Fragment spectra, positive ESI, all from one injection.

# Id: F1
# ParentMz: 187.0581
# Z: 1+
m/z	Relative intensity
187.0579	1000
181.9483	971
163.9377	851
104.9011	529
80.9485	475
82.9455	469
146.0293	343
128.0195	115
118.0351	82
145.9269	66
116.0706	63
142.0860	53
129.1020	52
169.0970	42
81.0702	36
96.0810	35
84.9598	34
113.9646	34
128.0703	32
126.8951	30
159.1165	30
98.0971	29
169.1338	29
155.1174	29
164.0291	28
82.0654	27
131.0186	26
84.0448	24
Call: Best ion formula, uncertain: C6H12NaO5+. This spectrum alone may not be enough to confirm it. Much of the strong signal is not assigned to this ion. RT = 43 s

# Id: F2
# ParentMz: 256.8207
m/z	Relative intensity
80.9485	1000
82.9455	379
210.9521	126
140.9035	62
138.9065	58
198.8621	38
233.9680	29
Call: Reads as inorganic or metal-containing ion. RT = 40 s

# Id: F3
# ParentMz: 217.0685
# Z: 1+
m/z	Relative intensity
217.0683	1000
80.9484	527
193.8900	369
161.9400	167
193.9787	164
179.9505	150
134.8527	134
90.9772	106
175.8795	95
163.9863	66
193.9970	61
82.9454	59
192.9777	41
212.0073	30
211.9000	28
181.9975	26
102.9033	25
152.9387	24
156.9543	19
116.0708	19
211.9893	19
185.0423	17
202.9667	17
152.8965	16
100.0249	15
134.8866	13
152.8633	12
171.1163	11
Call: Reads as inorganic or metal-containing ion. A better scan would help confirm this. RT = 43 s

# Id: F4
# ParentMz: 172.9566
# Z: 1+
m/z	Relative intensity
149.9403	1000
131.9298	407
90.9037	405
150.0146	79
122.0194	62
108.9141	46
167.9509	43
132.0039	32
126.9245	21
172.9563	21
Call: Reads as inorganic or metal-containing ion. RT = 37 s

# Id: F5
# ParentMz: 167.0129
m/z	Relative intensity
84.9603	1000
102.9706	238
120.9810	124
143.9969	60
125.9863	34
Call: Reads as inorganic or metal-containing ion. RT = 39 s

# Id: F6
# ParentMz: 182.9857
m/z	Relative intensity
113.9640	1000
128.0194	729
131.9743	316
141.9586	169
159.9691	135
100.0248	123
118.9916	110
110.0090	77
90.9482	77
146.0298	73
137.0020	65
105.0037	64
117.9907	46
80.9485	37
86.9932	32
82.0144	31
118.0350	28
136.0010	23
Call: Reads as inorganic or metal-containing ion. A better scan would help confirm this. RT = 44 s

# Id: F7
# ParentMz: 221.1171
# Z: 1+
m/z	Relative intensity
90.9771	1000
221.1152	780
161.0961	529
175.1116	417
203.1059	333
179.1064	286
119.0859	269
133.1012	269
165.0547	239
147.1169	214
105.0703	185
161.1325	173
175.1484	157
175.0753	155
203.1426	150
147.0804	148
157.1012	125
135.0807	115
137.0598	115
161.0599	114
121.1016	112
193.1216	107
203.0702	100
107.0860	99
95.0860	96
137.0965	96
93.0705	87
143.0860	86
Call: Precursor loses H2O to 203.1059, C2H2O to 179.1064, CH2O2 to 175.1116, C4H8 to 165.0547. Low-mass fragments fit 161.1325 C12H17+, 157.1012 C12H13+, 147.1169 C11H15+, 137.0598 C8H9O2+, 119.0859 C9H11+, 107.0860 C8H11+, 105.0703 C8H9+, 95.0860 C7H11+. RT = 31 s

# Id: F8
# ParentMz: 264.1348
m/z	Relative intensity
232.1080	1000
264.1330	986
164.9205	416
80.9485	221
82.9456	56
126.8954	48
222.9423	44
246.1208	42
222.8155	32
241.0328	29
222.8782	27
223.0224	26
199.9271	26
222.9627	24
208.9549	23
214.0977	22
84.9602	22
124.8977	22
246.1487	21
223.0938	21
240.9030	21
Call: Best ion formula, uncertain: C13H18N3O3+. A better scan would help confirm this. RT = 47 s

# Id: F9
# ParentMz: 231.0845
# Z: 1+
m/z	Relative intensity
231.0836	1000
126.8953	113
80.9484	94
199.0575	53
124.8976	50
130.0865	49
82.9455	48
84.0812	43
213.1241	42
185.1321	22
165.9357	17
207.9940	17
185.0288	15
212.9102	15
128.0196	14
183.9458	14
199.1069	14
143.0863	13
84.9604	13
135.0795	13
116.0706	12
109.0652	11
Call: Precursor loses CH4O to 199.0575. Low-mass fragments fit 84.0812 C5H10N+. Commonly read as 84.0812 (lysine or pipecolate immonium), though other structures fit. RT = 44 s

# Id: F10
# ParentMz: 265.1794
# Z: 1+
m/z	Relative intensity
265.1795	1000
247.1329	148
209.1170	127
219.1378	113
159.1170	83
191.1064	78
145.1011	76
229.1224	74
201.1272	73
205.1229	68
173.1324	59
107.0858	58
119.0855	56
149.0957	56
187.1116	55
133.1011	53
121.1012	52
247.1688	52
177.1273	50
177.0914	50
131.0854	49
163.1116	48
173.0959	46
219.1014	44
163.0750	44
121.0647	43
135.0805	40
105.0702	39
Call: Fragments: 219.1378 C14H19O2+, 209.1170 C12H17O3+, 205.1229 C13H17O2+, 201.1272 C14H17O+, 191.1064 C12H15O2+, 173.1324 C13H17+. Best ion formula, uncertain: C16H25O3+. RT = 3 s

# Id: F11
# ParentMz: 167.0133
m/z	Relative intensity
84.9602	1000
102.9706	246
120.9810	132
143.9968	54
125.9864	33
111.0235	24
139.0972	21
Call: Reads as inorganic or metal-containing ion. RT = 45 s

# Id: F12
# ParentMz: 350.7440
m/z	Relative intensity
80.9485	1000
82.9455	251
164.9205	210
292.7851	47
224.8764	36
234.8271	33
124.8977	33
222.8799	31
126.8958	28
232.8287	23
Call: Reads as inorganic or metal-containing ion. RT = 42 s

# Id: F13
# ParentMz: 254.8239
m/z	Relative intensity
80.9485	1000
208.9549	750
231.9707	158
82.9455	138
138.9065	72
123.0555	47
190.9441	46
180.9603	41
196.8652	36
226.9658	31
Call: Reads as inorganic or metal-containing ion. RT = 42 s

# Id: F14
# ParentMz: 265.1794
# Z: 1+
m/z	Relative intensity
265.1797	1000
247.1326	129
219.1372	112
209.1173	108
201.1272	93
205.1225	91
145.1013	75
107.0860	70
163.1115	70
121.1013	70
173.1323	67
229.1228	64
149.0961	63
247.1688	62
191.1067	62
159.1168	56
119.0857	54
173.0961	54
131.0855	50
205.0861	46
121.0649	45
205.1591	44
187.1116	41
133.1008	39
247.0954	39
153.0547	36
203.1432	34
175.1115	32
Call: The ion is C16H25O3+. RT = 16 s

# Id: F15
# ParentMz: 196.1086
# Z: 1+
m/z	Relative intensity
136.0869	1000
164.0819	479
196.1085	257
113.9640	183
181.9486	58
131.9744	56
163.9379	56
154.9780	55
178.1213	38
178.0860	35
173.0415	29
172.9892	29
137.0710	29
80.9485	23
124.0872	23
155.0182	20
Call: Best ion formula, uncertain: C9H14N3O2+. This spectrum alone may not be enough to confirm it. RT = 46 s

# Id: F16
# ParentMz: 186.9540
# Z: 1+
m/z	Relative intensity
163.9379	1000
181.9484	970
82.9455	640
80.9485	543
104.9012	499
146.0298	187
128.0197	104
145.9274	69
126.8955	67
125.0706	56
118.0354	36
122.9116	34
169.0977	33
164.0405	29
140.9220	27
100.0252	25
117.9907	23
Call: Reads as inorganic or metal-containing ion. A better scan would help confirm this. RT = 41 s

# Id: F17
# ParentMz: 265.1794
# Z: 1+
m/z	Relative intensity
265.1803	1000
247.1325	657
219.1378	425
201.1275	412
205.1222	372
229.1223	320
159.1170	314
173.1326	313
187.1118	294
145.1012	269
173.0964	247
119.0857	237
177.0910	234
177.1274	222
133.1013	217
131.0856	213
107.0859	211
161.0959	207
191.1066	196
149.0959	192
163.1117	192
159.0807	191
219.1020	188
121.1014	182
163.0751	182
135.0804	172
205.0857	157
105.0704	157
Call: Assigned ions: 219.1378 C14H19O2+, 201.1275 C14H17O+. The ion is C16H25O3+. RT = 28 s

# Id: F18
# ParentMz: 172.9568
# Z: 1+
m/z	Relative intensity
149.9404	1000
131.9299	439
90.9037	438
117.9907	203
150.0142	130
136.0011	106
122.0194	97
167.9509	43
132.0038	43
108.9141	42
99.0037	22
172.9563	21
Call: Reads as inorganic or metal-containing ion. RT = 44 s

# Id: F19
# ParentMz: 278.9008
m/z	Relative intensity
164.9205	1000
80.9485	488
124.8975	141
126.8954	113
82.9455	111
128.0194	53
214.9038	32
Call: Reads as inorganic or metal-containing ion. RT = 39 s

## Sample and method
Source given for the study: environmental samples
MS platform: Q Exactive
Preparation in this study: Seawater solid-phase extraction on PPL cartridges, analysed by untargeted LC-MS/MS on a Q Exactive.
Extract: PPL solid-phase extraction
Material: coastal sea water DOM
Dataset: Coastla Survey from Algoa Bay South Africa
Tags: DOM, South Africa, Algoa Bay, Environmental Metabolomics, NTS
